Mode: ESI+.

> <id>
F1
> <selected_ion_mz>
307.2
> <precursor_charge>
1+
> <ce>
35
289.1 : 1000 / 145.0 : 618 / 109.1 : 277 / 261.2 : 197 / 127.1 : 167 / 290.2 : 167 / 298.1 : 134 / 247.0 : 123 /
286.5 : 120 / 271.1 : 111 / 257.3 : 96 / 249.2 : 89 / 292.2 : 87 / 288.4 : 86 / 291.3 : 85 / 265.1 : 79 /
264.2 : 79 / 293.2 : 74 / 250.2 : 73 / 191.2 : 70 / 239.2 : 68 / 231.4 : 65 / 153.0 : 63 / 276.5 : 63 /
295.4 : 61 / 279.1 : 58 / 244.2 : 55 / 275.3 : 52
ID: Best ion formula, uncertain: C14H27O7+. This spectrum alone may not be enough to confirm it. It comes off at 21.0 min.

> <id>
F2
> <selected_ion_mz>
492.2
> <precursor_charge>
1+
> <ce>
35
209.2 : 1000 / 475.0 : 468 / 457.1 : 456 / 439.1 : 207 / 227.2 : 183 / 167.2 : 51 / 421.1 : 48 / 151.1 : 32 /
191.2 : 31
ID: Best ion formula, uncertain: C22H38NO11+. This spectrum alone may not be enough to confirm it. It comes off at 21.2 min.

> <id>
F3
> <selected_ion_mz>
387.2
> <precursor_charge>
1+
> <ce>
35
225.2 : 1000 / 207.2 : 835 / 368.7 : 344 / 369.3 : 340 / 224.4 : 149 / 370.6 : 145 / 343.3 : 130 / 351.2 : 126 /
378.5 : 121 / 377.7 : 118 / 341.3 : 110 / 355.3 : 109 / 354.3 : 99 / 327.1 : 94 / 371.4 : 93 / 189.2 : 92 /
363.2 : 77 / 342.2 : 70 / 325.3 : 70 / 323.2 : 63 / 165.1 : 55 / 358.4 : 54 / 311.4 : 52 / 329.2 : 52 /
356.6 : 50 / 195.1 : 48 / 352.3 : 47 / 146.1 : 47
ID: Best ion formula, uncertain: C19H31O8+. This spectrum alone may not be enough to confirm it. It comes off at 20.4 min.

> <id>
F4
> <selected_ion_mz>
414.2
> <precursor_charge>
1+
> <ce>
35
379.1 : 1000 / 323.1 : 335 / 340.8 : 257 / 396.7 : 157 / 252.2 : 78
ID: Best ion formula, uncertain: C16H32NO11+. This spectrum alone may not be enough to confirm it. It comes off at 20.6 min.

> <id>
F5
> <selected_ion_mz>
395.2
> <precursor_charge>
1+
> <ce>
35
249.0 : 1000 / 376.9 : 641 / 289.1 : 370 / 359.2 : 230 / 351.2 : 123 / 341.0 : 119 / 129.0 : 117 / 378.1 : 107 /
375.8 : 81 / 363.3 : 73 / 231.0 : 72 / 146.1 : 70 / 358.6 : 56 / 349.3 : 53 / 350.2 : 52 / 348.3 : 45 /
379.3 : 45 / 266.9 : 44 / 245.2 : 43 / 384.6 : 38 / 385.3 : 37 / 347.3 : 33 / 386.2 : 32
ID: Best ion formula, uncertain: C18H27N4O6+. This spectrum alone may not be enough to confirm it. It comes off at 20.3 min.

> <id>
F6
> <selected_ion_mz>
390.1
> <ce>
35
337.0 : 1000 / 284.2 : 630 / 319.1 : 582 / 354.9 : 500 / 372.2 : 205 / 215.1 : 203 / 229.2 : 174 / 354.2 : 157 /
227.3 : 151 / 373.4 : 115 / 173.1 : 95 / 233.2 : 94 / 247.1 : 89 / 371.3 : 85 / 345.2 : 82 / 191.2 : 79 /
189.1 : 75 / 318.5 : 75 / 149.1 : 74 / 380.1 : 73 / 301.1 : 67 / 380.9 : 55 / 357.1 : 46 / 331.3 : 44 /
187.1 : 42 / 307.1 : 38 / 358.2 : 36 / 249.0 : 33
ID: Best ion formula, uncertain: C16H24NO10+. This spectrum alone may not be enough to confirm it. It comes off at 20.4 min.

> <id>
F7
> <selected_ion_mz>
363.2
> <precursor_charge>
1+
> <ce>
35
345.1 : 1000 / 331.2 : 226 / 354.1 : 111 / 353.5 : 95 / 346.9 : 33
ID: Best ion formula, uncertain: C18H23N2O6+. This spectrum alone may not be enough to confirm it. It comes off at 20.8 min.

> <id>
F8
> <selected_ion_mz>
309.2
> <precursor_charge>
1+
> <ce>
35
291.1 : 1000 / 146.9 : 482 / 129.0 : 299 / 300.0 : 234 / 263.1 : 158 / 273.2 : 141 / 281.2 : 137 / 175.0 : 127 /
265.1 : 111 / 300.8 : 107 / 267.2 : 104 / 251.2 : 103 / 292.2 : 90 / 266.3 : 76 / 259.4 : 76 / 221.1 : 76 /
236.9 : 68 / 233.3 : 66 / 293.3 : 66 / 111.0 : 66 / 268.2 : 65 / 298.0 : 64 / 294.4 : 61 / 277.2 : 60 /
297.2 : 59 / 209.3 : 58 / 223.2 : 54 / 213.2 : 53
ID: Best ion formula, uncertain: C14H29O7+. This spectrum alone may not be enough to confirm it. It comes off at 20.5 min.

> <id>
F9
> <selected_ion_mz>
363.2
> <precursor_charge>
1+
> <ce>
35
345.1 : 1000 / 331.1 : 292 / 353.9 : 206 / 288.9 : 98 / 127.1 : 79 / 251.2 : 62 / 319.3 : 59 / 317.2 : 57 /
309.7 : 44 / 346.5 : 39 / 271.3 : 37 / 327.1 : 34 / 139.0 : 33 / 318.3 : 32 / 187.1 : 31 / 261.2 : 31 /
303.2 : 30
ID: Best ion formula, uncertain: C18H23N2O6+. This spectrum alone may not be enough to confirm it. Estimated probability 0.56. It comes off at 20.6 min.

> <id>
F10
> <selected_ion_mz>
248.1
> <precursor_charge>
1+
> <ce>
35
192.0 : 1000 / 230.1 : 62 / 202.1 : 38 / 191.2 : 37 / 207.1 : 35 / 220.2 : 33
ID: Best ion formula, uncertain: C10H18NO6+. This spectrum alone may not be enough to confirm it. It comes off at 21.0 min.

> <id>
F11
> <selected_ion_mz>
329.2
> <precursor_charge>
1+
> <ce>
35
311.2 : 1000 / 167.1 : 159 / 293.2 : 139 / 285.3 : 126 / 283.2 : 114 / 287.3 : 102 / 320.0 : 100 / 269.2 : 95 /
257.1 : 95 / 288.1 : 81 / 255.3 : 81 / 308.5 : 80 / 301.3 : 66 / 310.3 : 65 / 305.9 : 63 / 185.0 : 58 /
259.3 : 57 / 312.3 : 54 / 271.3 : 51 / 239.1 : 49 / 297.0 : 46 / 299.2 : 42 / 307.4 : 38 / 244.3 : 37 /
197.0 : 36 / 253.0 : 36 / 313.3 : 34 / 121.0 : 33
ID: Best ion formula, uncertain: C14H26NaO7+. This spectrum alone may not be enough to confirm it. It comes off at 21.0 min.

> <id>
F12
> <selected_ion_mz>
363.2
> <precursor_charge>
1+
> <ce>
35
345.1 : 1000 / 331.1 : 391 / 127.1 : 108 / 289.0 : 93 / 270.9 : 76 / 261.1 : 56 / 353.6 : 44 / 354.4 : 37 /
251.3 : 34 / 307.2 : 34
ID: Best ion formula, uncertain: C18H23N2O6+. This spectrum alone may not be enough to confirm it. It comes off at 20.6 min.

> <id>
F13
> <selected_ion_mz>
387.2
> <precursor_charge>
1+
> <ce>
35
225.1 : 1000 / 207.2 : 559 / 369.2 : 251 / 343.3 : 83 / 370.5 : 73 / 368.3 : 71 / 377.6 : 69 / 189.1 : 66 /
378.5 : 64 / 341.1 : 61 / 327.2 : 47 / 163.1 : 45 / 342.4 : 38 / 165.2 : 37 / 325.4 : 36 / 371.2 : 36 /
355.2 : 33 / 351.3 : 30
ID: Best ion formula, uncertain: C19H31O8+. This spectrum alone may not be enough to confirm it. Estimated probability 0.84. It comes off at 20.3 min.
Chance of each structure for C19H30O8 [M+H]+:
- 0.12 CC(=O)C=CC12OC1(C)CC(OC1OC(CO)C(O)C(O)C1O)CC2(C)C
- 0.03 CC(=O)C=CC12OC(CC1(C)C)CC2(C)OC1OC(CO)C(O)C(O)C1O
- 0.85 something else

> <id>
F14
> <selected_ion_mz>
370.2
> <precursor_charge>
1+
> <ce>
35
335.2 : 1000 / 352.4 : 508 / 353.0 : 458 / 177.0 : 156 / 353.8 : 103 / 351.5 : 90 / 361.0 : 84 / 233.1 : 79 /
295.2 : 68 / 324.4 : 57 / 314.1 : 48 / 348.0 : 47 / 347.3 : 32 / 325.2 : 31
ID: Best ion formula, uncertain: C14H28NO10+. This spectrum alone may not be enough to confirm it. It comes off at 20.3 min.

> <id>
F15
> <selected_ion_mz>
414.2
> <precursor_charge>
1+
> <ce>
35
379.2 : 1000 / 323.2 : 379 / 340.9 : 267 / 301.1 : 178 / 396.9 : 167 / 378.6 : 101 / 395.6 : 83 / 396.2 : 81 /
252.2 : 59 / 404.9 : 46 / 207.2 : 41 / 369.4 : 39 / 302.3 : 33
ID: Best ion formula, uncertain: C16H32NO11+. This spectrum alone may not be enough to confirm it. It comes off at 20.7 min.

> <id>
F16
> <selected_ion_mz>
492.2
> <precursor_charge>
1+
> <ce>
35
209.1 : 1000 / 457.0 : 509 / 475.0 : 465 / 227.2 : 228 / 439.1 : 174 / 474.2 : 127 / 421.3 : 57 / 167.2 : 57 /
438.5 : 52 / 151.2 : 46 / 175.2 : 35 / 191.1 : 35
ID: Best ion formula, uncertain: C22H38NO11+. This spectrum alone may not be enough to confirm it. It comes off at 21.1 min.

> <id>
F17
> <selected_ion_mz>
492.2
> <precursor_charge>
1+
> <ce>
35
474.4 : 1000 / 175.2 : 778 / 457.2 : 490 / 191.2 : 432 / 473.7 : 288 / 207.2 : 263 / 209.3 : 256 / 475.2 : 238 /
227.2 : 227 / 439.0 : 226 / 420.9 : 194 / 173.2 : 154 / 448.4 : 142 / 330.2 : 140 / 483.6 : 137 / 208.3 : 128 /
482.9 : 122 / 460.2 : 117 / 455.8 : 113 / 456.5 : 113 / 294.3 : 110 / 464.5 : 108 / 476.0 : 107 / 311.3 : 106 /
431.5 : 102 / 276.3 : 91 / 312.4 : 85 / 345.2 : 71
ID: Best ion formula, uncertain: C22H38NO11+. This spectrum alone may not be enough to confirm it. It comes off at 21.1 min.

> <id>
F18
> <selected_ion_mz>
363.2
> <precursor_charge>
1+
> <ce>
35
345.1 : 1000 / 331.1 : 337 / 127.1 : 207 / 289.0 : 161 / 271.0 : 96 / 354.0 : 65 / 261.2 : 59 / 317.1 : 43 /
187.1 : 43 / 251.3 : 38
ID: Best ion formula, uncertain: C18H23N2O6+. This spectrum alone may not be enough to confirm it. It comes off at 20.5 min.

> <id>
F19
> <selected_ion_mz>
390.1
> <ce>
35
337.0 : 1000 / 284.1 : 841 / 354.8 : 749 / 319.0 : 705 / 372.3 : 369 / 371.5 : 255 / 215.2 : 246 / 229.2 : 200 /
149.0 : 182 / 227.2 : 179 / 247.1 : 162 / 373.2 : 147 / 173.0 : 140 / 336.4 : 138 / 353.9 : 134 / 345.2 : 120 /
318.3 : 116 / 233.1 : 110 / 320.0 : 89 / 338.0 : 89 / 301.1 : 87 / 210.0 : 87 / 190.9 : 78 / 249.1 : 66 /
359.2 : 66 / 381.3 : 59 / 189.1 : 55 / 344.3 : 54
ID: Best ion formula, uncertain: C16H24NO10+. This spectrum alone may not be enough to confirm it. It comes off at 20.4 min.

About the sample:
Listed for the study as a whole: Medicago truncatula, blank sample
Mass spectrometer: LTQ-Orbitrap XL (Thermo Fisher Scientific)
This injection: cultivar: Jemalong A17; organism: Medicago truncatula; treatment: 34S-labeled
Dataset: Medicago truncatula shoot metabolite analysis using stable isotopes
